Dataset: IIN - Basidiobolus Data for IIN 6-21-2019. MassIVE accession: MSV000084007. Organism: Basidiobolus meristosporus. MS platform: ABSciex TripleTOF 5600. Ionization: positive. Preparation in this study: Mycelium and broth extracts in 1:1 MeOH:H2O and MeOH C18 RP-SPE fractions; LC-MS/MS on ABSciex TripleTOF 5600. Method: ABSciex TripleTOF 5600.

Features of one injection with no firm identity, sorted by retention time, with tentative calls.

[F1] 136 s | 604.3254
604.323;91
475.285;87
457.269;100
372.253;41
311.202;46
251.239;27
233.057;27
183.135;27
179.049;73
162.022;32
C28H50N3O9S+; most likely C28H49N3O9S as [M+H]+. No structure assigned. Confidence 0.80.
Annotated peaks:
162.022 = C5H8NO3S+
233.057 = C11H9N2O4+
311.202 = C16H29N3OS+•
372.253 = C23H34NO3+
457.269 = C26H37N2O5+
475.285 = C23H43N2O6S+
604.323 = precursor

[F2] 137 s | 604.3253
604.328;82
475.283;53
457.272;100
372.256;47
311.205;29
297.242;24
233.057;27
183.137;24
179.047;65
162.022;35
C28H50N3O9S+; most likely C28H49N3O9S as [M+H]+. No structure assigned. Confidence 0.80.
Annotated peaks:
162.022 = C5H8NO3S+
297.242 = C18H33O3+
372.256 = C20H38NO3S+
457.272 = C23H41N2O5S+
475.283 = C23H43N2O6S+
604.328 = precursor

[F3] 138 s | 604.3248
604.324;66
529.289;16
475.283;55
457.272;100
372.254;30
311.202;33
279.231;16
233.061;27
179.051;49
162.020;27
C28H50N3O9S+; most likely C28H49N3O9S as [M+H]+. No structure assigned. Confidence 0.79.
Annotated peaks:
179.051 = C8H9N3S+•
233.061 = C4H13N2O9+
279.231 = C16H29N3O+•
311.202 = C16H29N3OS+•
372.254 = C23H34NO3+
457.272 = C23H41N2O5S+
475.283 = C23H43N2O6S+
604.324 = precursor

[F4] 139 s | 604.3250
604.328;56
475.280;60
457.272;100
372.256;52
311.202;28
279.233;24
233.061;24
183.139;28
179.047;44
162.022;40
C28H50N3O9S+; most likely C28H49N3O9S as [M+H]+. No structure assigned. Confidence 0.80.
Annotated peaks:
162.022 = C5H8NO3S+
183.139 = C11H19O2+
233.061 = C4H13N2O9+
311.202 = C16H29N3OS+•
372.256 = C20H38NO3S+
457.272 = C23H41N2O5S+
475.280 = C26H39N2O6+
604.328 = precursor

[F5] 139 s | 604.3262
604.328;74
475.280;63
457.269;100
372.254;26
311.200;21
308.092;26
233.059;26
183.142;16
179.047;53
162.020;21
C28H50N3O9S+; most likely C28H49N3O9S as [M+H]+. No structure assigned. Confidence 0.79.
Annotated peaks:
372.254 = C23H34NO3+
457.269 = C26H37N2O5+
475.280 = C26H39N2O6+
604.328 = precursor

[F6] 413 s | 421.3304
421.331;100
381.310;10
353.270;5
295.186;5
Tentative composition C26H45O4+.

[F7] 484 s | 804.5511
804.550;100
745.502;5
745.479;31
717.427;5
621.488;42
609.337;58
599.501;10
Tentative composition C44H80NNaO8P+. Confidence 0.82.
Annotated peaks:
599.501 = C37H68NaO4+
621.488 = C41H65O4+
745.479 = C41H71NaO8P+ (loss of C3H9N)
804.550 = precursor

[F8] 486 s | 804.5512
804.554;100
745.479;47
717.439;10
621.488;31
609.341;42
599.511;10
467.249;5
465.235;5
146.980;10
Ion formula C44H80NNaO8P+; adduct and structure open. Confidence 0.99.
Annotated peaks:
609.341 = C30H53NNaO8P+•
621.488 = C41H65O4+
745.479 = C41H71NaO8P+ (loss of C3H9N)
804.554 = precursor
